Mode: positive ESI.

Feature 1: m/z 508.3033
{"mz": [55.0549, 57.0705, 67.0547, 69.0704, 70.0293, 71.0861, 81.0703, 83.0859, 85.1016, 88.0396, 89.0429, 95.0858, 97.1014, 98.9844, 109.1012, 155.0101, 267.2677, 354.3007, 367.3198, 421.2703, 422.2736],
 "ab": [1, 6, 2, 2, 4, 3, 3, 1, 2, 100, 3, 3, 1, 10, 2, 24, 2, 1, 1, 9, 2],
 "ion": ["", "C4H9+", "", "", "C3H4NO+", "", "", "", "", "C3H6NO2+", "", "", "", "H4O4P+", "", "C3H8O5P+", "", "", "", "", ""]}
Best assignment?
Ion formula probably C24H47NO8P+. (p = 0.81). RT 188 s.

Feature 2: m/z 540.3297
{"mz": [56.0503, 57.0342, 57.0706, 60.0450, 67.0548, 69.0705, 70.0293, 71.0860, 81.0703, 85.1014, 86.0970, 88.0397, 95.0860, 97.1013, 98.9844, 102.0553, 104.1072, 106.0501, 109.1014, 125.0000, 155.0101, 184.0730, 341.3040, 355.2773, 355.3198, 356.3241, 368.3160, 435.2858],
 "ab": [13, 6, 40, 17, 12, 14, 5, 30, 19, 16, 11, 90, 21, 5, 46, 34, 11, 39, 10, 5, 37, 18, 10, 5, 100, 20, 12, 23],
 "ion": ["C3H6N+", "C3H5O+", "C4H9+", "C2H6NO+", "C5H7+", "C5H9+", "C3H4NO+", "C5H11+", "C6H9+", "C6H13+", "C5H12N+", "C3H6NO2+", "C7H11+", "C7H13+", "H4O4P+", "C4H8NO2+", "C5H14NO+", "C3H8NO3+", "C8H13+", "C2H6O4P+", "C3H8O5P+", "C5H15NO4P+", "", "", "", "", "C22H42NO3+", ""]}
What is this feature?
The ion is C25H51NO9P+. Likely class: Glycerophospholipids. (p = 0.96). RT 190 s.

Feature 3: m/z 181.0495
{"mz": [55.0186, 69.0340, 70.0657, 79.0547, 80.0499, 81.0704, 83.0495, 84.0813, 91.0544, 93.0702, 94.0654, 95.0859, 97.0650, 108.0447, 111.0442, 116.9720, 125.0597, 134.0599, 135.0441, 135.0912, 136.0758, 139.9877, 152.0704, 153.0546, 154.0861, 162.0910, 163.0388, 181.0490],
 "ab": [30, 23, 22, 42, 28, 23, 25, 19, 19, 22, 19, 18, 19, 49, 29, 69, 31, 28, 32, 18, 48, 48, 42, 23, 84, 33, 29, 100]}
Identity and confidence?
Neutral losses: H2O to 163.0388, CO to 153.0546, CH2O2 to 135.0441. Low-mass fragments fit 153.0546 C8H9O3+, 125.0597 C7H9O2+, 111.0442 C6H7O2+, 108.0447 C6H6NO+, 93.0702 C7H9+, 91.0544 C7H7+, 83.0495 C5H7O+, 81.0704 C6H9+, 79.0547 C6H7+, 69.0340 C4H5O+. RT 198 s.

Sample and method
Instrument: Q Exactive Plus
Method: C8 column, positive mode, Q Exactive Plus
Run type: pooled QC
Data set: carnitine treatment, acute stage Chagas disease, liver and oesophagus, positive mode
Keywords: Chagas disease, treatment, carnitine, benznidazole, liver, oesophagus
